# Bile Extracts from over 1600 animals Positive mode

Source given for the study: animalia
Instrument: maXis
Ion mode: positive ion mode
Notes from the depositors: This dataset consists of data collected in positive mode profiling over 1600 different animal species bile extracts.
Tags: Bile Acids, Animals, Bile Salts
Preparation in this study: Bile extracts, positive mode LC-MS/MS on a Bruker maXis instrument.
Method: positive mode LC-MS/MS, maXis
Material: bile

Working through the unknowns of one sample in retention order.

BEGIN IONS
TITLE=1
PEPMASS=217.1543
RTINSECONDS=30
98.9837 8
102.0512 7
103.0565 7
110.0696 22
112.0816 6
116.0370 7
116.0703 100 C5H10NO2+
118.0799 7
120.0806 10 C8H10N+ loss of C2H11NO3
129.1046 7
130.0474 25
132.1015 7 C6H14NO2+ loss of C4H7NO
136.0673 6
156.0761 15
171.1417 6
173.1262 13
175.1160 5
215.1322 5
END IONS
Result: Tentative composition C10H21N2O3+. Class: Carboxylic acids and derivatives. Estimated probability 0.55.

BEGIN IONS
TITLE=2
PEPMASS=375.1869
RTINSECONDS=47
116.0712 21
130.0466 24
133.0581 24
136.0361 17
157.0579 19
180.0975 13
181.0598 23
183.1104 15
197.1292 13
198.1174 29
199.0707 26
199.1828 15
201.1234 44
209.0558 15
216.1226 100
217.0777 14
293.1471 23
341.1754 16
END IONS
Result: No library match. No confident formula. Low-mass fragments fit 116.0712 C5H10NO2+.

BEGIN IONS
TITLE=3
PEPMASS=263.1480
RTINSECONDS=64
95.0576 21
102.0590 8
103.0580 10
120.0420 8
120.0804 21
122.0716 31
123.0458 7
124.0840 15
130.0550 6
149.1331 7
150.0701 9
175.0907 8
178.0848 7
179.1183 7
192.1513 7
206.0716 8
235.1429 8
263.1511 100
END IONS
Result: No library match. No confident formula. Low-mass fragments fit 149.1331 C11H17+, 120.0804 C8H10N+. Often a marker: 120.0804 (phenylalanine immonium); isomers are possible.

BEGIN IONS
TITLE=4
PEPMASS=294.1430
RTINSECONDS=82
103.0534 13 C8H7+
119.0453 16 C3H7N2O3+
120.0793 52 C8H10N+
121.0611 9 C3H9N2O3+
121.0815 15
123.0479 9
136.0730 100
147.0496 11
149.0657 8
165.0525 19
166.0877 20
167.0831 7
177.0960 19
182.0836 9
197.1287 9 C10H17N2O2+ loss of C4H3NO2
202.0866 7 C12H12NO2+ loss of C2H8N2O2
206.1022 7
247.1107 9
END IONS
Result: Tentative composition C14H20N3O4+. A better scan would help confirm this. Estimated probability 0.65.

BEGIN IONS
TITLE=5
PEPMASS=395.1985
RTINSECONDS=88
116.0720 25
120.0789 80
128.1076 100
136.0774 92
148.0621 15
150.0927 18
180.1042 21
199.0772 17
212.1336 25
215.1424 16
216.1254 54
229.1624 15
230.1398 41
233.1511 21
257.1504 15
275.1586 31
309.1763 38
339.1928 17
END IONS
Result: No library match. Ranked ion formulas (unconfirmed): C20H31N2O4S+ (score 0.16, explains 88%). Low-mass fragments fit 128.1076 C7H14NO+.

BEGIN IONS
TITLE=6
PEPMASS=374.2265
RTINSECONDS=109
114.0430 8
116.0750 12
120.0826 16
124.0295 7
143.0403 9
148.0621 12
149.0584 15 C9H9O2+
156.0731 7
169.1329 10 C9H17N2O+
187.1069 8 C8H15N2O3+
195.0777 9
196.0332 9 C7H6N3O4+
196.0693 23
199.1790 100 C11H23N2O+
204.9434 9
227.1798 11
233.1326 8
261.1423 22 C11H21N2O5+
END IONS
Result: Likely formula C17H31N3O6 ([M+H]+, ion C17H32N3O6+). Estimated probability 0.71.
Candidates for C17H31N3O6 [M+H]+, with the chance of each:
- Leu-Leu-Glu, CC(C)CC(N)C(=O)NC(CC(C)C)C(=O)NC(CCC(=O)O)C(=O)O: 10%
- Ile-Leu-Glu, CCC(C)C(N)C(=O)NC(CC(C)C)C(=O)NC(CCC(=O)O)C(=O)O: 5%
- Ile-Ile-Glu, CCC(C)C(N)C(=O)NC(C(=O)NC(CCC(=O)O)C(=O)O)C(C)CC: 4%
- not listed: 81%

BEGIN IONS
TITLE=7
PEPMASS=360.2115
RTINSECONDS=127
102.0562 18
105.0320 58
116.0702 25 C5H10NO2+
130.0752 8
132.1018 11 C6H14NO2+
138.0900 16 C8H12NO+
156.0987 9
163.0700 32 C5H11N2O4+
170.1174 28 C9H16NO2+
183.0658 9 C9H11O4+
183.1115 32 C9H15N2O2+
184.1030 7
185.1667 9
197.1284 73 C10H17N2O2+
201.1221 34 C9H17N2O3+
215.1397 100 C10H19N2O3+
216.1317 13 C9H18N3O3+
229.1134 8
END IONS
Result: Tentative composition C16H30N3O6+. Estimated probability 0.78.
Candidates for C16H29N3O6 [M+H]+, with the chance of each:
- Leu-Glu-Val, CC(C)CC(N)C(=O)NC(CCC(=O)O)C(=O)NC(C(=O)O)C(C)C: 4%
- Ile-Glu-Val, CCC(C)C(N)C(=O)NC(CCC(=O)O)C(=O)NC(C(=O)O)C(C)C: 4%
- Glu-Ile-Val, CCC(C)C(NC(=O)C(N)CCC(=O)O)C(=O)NC(C(=O)O)C(C)C: 3%
- Val-Glu-Ile, CCC(C)C(NC(=O)C(CCC(=O)O)NC(=O)C(N)C(C)C)C(=O)O: 3%
- not listed: 86%

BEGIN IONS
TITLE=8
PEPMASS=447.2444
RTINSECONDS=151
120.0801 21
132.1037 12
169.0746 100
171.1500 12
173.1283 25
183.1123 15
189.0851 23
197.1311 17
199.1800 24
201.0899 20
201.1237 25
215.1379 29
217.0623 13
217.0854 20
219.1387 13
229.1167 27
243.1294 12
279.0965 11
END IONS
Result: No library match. No confident formula. Low-mass fragments fit 120.0801 C8H10N+. Often a marker: 120.0801 (phenylalanine immonium); isomers are possible.

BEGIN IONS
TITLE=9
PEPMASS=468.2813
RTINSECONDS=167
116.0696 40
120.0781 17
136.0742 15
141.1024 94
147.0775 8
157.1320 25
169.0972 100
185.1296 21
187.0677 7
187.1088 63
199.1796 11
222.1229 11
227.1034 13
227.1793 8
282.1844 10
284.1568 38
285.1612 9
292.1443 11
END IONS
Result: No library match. No confident formula. Low-mass fragments fit 141.1024 C7H13N2O+, 116.0696 C5H10NO2+.

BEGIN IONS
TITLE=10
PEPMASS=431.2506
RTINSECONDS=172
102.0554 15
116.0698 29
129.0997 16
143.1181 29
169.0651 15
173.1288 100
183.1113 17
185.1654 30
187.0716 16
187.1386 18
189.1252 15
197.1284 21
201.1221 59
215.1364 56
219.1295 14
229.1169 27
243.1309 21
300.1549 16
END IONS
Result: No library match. No confident formula. Low-mass fragments fit 143.1181 C7H15N2O+, 116.0698 C5H10NO2+, 102.0554 C4H8NO2+.

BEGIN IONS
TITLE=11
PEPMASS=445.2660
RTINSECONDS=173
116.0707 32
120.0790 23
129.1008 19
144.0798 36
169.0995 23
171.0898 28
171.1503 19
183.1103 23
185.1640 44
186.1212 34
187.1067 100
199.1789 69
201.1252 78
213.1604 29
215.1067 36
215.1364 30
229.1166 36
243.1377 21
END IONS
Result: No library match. No confident formula. Low-mass fragments fit 144.0798 C10H10N+, 116.0707 C5H10NO2+.

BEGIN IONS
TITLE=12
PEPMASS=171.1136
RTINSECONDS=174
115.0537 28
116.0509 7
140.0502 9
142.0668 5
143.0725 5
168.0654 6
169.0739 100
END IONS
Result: Tentative composition C8H15N2O2+. Some main peaks are unassigned, so the spectrum may be mixed.

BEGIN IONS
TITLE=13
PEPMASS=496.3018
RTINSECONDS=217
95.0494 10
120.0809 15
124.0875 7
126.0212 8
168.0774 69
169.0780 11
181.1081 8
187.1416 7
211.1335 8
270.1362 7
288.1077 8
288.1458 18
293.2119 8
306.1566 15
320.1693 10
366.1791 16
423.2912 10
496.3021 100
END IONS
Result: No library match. Ranked ion formulas (unconfirmed): C23H47NO8P+ (score 0.40, explains 88%). Low-mass fragments fit 120.0809 C8H10N+. Often a marker: 120.0809 (phenylalanine immonium); isomers are possible.

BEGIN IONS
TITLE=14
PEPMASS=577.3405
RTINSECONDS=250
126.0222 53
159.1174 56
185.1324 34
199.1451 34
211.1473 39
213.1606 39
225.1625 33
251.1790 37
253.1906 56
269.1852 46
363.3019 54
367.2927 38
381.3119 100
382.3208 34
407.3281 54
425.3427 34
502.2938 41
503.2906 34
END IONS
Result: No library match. No confident formula. Low-mass fragments fit 159.1174 C12H15+.

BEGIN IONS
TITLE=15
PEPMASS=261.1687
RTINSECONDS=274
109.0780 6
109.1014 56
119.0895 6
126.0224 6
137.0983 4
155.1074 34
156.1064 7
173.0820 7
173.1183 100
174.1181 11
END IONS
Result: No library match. No confident formula. Low-mass fragments fit 155.1074 C9H15O2+, 109.1014 C8H13+.

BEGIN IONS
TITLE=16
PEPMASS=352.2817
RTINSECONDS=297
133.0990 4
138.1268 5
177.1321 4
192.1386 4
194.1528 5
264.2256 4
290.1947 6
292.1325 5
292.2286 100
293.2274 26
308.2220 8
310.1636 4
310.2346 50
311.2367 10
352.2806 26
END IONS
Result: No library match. No confident formula. Mass differences fit C3H6 to 310.2346. Low-mass fragments fit 138.1268 C9H16N+.

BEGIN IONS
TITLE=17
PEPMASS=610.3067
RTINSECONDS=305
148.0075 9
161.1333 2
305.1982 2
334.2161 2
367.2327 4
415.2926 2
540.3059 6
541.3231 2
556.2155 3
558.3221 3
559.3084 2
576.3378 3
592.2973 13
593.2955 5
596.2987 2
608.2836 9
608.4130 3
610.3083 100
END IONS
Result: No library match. No confident formula. Mass differences fit H2O to 592.2973.

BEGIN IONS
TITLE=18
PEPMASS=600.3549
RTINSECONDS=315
126.0223 39 C2H8NO3S+
141.1285 15
145.1035 14 C8H17S+
213.1641 14 C16H21+
227.1768 18 C17H23+
253.1940 26 C19H25+
255.2094 15 C19H27+
276.1262 17 C12H22NO4S+
294.1385 29
393.3111 13 C28H41O+
530.3235 17
546.3198 38
547.3286 13 C28H51O8S+ loss of C3H3N
548.2700 19
548.3391 100
549.3425 37
564.3336 45 C31H50NO6S+ loss of 2 H2O
565.3400 13
END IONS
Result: Tentative composition C31H54NO8S+. Estimated probability 0.55.
Candidates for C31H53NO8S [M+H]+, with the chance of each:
- CC(CCC(=O)N(CCS(=O)(=O)O)C1CCOCC1)C1CCC2C3C(O)CC4CC(O)CCC4(C)C3CC(O)C12C: 10%
- not listed: 90%

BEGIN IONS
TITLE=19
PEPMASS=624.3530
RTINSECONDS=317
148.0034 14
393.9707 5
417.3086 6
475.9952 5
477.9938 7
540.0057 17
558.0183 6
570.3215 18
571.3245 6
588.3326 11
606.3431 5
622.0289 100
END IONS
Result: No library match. No confident formula. Mass differences fit 2 H2O to 588.3326, 3 H2O to 570.3215.

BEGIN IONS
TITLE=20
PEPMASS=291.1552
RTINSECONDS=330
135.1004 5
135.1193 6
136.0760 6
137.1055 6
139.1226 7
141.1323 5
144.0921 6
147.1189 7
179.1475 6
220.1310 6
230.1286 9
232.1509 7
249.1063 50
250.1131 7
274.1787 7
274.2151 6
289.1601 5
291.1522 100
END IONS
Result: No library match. No confident formula. Low-mass fragments fit 139.1226 C8H15N2+, 136.0760 C8H10NO+, 135.1004 C6H15O3+.

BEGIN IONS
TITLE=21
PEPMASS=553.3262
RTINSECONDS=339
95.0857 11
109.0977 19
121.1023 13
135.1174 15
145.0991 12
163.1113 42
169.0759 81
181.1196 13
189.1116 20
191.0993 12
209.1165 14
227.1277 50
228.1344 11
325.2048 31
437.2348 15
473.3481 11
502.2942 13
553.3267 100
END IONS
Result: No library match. No confident formula. Low-mass fragments fit 135.1174 C10H15+, 95.0857 C7H11+.

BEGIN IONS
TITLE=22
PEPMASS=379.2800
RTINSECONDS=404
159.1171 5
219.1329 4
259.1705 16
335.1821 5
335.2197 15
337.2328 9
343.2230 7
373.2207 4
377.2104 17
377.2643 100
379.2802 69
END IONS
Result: Tentative composition C23H39O4+. A better scan would help confirm this. Some main peaks are unassigned, so the spectrum may be mixed.

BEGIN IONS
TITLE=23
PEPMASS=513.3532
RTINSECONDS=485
145.0583 2
169.0804 2
172.9550 2
173.1319 2 C13H17+
174.9607 2
256.2666 4
283.2611 3 C18H35O2+
343.2603 2
427.3098 5
469.3000 2
469.3727 4
470.3647 3
471.2123 3
471.3036 19 C27H44NaO5+ loss of C3H6
472.2682 2
472.3152 6
473.2780 2
513.3533 100 C30H50NaO5+ (precursor)
END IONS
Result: Tentative composition C30H50NaO5+. Estimated probability 0.66.

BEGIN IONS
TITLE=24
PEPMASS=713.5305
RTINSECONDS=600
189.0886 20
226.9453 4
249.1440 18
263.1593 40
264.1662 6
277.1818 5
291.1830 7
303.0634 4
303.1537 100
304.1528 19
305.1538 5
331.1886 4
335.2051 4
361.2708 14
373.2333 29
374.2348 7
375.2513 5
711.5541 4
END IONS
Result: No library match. Ranked ion formulas (unconfirmed): C39H73N2O9+ (score 0.11, explains 87%).

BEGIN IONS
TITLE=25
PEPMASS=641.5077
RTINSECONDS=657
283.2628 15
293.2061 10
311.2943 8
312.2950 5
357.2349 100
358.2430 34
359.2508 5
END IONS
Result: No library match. Ranked ion formulas (unconfirmed): C36H69N2O7+ (score 0.26, explains 62%).

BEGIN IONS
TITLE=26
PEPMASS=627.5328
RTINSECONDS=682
135.0058 6
158.9675 10
226.9488 7
321.1521 7
345.2753 100 C23H37O2+
346.2719 24
421.1806 4
421.2232 15
422.2419 6
494.2831 4
624.0250 6
END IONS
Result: Tentative composition C41H71O4+. Estimated probability 0.65.
